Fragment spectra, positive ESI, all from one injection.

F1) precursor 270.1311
270.1313 999 C11H21NNaO5+ precursor
252.0868 65
229.1186 114
210.1100 879 C9H17NNaO3+ loss of C2H4O2
183.1133 490
118.0863 220 C5H12NO2+
94.9109 46
84.0444 86 C4H6NO+
Which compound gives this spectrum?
Likely formula C11H21NO5 ([M+Na]+, ion C11H21NNaO5+). This ion alone may not settle the call. Confidence 0.84. It comes off at 3.9 min.

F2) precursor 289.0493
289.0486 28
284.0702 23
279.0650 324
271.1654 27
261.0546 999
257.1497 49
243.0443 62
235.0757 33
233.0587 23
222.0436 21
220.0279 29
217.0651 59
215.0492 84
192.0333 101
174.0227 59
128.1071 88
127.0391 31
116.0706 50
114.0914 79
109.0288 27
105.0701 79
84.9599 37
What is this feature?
Mass differences fit CO to 261.0546. By mass alone: 116.0706 C5H10NO2+, 114.0914 C6H12NO+, 105.0701 C8H9+. It comes off at 3.9 min.

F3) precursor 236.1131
218.1175 19
218.0824 17
193.1335 345
190.1226 93
181.1335 184
178.0865 25
177.0545 29
176.1076 13
174.0913 132
159.0654 999 C7H11O4+ loss of C2H7NO2
155.1069 26
149.0595 17
146.0963 87
132.0914 13
100.1121 17
97.0645 14
95.0858 17
88.0095 11
86.0967 16
What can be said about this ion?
Likely triacetin, CC(=O)OCC(COC(C)=O)OC(C)=O (C9H14O6, [M+NH4]+). Confidence 0.87. It comes off at 4.0 min.
Candidates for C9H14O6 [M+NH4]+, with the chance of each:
triacetin, CC(=O)OCC(COC(C)=O)OC(C)=O, p=0.87
1,1-diacetyloxypropan-2-yl acetate, CC(=O)OC(C)C(OC(C)=O)OC(C)=O, p=0.04
none of these, p=0.09

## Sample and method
MS platform: Q-Exactive
Preparation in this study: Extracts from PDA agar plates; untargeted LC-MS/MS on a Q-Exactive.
Sample: medium: PDA agar; run type: medium control
Dataset: Fusarium - Serratia Interaction
